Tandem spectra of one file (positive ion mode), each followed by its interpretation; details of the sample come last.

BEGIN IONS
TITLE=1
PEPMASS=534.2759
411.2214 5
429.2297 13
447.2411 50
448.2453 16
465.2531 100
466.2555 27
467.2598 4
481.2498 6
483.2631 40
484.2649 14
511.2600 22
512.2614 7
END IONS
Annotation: Candidate ion formulas, none certain: C25H44NO9S+, score 0.11. It comes off at 5.2 min.

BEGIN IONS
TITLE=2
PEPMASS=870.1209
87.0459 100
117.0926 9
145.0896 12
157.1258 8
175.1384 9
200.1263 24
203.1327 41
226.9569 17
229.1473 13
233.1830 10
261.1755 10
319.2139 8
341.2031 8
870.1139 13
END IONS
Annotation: Low-mass fragments fit 117.0926 C6H13O2+, 87.0459 C4H7O2+. It comes off at 10.6 min.

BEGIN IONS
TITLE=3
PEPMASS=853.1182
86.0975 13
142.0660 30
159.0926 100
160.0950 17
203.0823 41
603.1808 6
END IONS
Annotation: Low-mass fragments fit 142.0660 C10H8N+, 86.0975 C5H12N+. It comes off at 4.5 min.

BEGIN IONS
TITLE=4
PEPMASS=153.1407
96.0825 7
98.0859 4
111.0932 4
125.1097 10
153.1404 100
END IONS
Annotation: Best ion formula, uncertain: C9H17N2+. A better scan would help confirm this. It comes off at 11.8 min.

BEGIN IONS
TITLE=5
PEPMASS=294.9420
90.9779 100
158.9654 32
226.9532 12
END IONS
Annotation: Reads as inorganic or metal-containing ion. Estimated probability 0.80. It comes off at 12.0 min.

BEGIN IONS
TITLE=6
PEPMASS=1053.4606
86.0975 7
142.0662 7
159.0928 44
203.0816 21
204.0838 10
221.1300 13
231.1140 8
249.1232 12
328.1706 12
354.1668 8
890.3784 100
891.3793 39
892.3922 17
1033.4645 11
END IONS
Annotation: Low-mass fragments fit 142.0662 C10H8N+, 86.0975 C5H12N+. It comes off at 4.3 min.

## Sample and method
Sample origin: Mus musculus
Instrument: maXis
Preparation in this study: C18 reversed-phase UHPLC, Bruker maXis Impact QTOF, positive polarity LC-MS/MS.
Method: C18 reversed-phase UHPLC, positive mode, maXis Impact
Dataset: SEED - Role of type I and type II natural killer T (NKT) cells in NASH (Non-alcoholic steatohepatitis)
Keywords: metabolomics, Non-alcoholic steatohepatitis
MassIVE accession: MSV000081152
